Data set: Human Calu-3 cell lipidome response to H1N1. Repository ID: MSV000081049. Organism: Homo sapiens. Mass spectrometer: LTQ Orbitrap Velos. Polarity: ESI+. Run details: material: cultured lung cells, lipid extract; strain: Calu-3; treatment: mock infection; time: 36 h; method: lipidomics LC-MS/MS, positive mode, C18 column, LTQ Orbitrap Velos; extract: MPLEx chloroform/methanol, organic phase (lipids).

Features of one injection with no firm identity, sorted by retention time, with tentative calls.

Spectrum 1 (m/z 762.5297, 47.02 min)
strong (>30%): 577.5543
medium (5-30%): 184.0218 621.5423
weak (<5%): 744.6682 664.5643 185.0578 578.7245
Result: Best ion formula, uncertain: C40H77NO10P+. A better scan would help confirm this.
Peaks:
  577.5543 C38H73O3+

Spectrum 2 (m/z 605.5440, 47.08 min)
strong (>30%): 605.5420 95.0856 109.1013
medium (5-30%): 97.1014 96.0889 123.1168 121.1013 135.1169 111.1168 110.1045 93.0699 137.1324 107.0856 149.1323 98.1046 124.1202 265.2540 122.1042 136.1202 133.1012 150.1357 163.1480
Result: Low-mass fragments fit 163.1480 C12H19+, 149.1323 C11H17+, 137.1324 C10H17+, 135.1169 C10H15+, 133.1012 C10H13+, 123.1168 C9H15+, 121.1013 C9H13+, 111.1168 C8H15+, 109.1013 C8H13+, 107.0856 C8H11+, 97.1014 C7H13+, 95.0856 C7H11+, 93.0699 C7H9+.

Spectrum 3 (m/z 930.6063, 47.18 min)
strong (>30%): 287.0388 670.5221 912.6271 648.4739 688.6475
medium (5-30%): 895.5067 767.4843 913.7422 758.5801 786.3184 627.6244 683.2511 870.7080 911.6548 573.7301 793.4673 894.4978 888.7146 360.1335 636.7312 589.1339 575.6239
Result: Best ion formula, uncertain: C49H89NO13P+.

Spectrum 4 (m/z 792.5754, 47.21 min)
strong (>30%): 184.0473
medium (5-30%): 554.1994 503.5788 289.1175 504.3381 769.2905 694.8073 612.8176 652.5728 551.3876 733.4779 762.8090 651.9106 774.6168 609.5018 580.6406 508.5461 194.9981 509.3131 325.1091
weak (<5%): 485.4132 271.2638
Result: Best ion formula, uncertain: C42H83NO10P+. A better scan would help confirm this.

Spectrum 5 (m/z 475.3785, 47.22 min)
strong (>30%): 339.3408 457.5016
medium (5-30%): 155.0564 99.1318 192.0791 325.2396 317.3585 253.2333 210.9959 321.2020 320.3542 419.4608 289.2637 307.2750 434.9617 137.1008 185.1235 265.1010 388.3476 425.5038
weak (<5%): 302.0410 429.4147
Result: Best ion formula, uncertain: C30H51O4+. A better scan would help confirm this.

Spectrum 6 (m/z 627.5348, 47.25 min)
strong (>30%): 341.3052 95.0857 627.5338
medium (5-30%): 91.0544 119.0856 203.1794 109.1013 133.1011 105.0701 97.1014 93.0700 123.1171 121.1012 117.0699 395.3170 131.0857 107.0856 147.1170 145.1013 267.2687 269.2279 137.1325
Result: Best ion formula, uncertain: C41H71O4+.
Peaks:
  627.5338 C41H71O4+ (precursor)
  395.3170 C24H43O4+
  341.3052 C21H41O3+
  267.2687 C18H35O+
  203.1794 C15H23+
  147.1170 C11H15+
  145.1013 C11H13+
  137.1325 C10H17+
  133.1011 C10H13+
  131.0857 C10H11+
  123.1171 C9H15+
  121.1012 C9H13+
  119.0856 C9H11+
  117.0699 C9H9+
  109.1013 C8H13+
  107.0856 C8H11+
  105.0701 C8H9+
  97.1014 C7H13+
  95.0857 C7H11+
  93.0700 C7H9+
  91.0544 C7H7+

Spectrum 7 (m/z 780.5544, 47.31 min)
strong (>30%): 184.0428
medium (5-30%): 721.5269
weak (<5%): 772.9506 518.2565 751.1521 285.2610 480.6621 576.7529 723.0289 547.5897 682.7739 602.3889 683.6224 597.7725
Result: Best ion formula, uncertain: C44H79NO8P+.

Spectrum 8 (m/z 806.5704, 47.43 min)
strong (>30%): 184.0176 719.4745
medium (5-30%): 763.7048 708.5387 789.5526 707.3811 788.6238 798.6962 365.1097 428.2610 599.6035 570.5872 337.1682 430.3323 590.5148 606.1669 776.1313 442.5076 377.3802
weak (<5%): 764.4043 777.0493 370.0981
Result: Best ion formula, uncertain: C46H81NO8P+. A better scan would help confirm this.

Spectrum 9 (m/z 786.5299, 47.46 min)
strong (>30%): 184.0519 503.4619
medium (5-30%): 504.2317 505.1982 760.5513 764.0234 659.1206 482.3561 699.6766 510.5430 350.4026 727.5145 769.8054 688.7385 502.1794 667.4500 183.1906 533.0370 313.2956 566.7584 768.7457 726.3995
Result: Best ion formula, uncertain: C42H77NO10P+. A better scan would help confirm this.
Peaks:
  667.4500 C41H64O5P+

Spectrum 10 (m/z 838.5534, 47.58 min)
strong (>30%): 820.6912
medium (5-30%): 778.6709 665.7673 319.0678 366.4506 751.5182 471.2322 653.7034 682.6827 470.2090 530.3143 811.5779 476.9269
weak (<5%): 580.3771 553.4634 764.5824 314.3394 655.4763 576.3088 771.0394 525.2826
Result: Best ion formula, uncertain: C46H79NO10P+. The selected precursor is its M+2 isotope peak.

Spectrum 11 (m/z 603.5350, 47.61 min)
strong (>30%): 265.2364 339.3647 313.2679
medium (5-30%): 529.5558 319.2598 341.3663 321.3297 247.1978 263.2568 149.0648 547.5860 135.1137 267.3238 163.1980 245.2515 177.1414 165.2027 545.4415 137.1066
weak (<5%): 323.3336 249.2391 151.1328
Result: Ion formula C39H71O4+; adduct and structure open. A better scan would help confirm this.

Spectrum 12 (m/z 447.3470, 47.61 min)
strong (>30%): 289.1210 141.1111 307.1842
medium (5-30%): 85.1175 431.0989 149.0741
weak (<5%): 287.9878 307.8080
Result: Best ion formula, uncertain: C28H47O4+. Some main peaks are unassigned, so the spectrum may be mixed.

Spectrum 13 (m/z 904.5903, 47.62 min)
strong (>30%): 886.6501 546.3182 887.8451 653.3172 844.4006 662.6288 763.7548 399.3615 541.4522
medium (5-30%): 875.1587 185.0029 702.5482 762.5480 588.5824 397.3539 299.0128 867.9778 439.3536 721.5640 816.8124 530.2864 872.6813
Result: Best ion formula, uncertain: C47H87NO13P+.

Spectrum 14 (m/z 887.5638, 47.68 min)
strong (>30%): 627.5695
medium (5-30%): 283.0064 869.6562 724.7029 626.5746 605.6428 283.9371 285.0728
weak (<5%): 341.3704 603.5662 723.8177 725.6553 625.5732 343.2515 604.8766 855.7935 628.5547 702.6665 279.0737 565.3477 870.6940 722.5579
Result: A weak lead: PI 38:4, C47H83O13P, [M+H]+. A better scan would help confirm this.
Peaks:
  627.5695 C42H75O3+
  285.0728 C9H18O8P+
  283.0064 C4H12O12P+

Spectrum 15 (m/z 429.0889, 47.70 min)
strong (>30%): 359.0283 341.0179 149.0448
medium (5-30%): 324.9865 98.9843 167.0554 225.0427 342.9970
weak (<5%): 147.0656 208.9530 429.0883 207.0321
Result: Reads as siloxane background ion.

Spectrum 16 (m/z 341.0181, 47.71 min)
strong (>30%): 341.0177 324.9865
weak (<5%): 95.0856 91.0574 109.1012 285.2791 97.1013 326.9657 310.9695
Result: Candidate ion formulas, none certain: C14H14ClN2O2S2+ (score 0.36, explains 82%).

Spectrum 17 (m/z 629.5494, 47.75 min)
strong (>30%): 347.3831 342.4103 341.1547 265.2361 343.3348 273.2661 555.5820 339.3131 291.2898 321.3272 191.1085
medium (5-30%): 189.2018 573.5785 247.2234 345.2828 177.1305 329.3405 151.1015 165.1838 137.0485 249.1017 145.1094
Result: Ion formula C41H73O4+; adduct and structure open. A better scan would help confirm this.

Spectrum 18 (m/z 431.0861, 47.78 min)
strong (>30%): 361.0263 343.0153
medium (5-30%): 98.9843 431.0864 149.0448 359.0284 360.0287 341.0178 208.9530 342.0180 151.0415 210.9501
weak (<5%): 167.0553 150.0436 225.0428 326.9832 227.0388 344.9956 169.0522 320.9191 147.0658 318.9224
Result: Reads as metal adduct ion.

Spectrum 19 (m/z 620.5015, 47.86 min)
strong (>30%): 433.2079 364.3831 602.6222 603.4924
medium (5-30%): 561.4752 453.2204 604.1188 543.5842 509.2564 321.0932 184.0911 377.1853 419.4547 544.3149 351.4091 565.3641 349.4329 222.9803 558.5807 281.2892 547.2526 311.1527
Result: Ion formula C34H71NO6P+; adduct and structure open. A better scan would help confirm this.

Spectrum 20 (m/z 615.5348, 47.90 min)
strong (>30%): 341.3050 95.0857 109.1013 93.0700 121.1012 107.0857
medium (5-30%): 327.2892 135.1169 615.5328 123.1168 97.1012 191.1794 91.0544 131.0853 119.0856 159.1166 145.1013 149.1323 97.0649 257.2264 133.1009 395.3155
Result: Best ion formula, uncertain: C40H71O4+. Likely class: Glycerolipids.
Peaks:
  615.5328 C40H71O4+ (precursor)
  395.3155 C24H43O4+
  341.3050 C21H41O3+
  327.2892 C20H39O3+
  257.2264 C19H29+
  191.1794 C14H23+
  159.1166 C12H15+
  149.1323 C11H17+
  145.1013 C11H13+
  135.1169 C10H15+
  133.1009 C10H13+
  131.0853 C10H11+
  123.1168 C9H15+
  121.1012 C9H13+
  119.0856 C9H11+
  109.1013 C8H13+
  107.0857 C8H11+
  97.1012 C7H13+
  97.0649 C6H9O+
  95.0857 C7H11+
  93.0700 C7H9+
  91.0544 C7H7+

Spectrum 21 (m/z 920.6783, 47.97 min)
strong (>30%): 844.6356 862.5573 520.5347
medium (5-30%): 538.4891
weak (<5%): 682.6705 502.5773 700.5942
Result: Ion C48H94N3O13+, likely [M+NH4]+ of C48H90N2O13; structure open. A better scan would help confirm this.
Peaks:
  844.6356 C46H88N2O11+•

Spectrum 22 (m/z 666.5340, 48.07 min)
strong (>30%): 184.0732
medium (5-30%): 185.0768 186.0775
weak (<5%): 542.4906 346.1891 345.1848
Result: A weak lead: PC O-28:0, C36H74NO7P, [M+H]+. The selected precursor is its M+2 isotope peak.
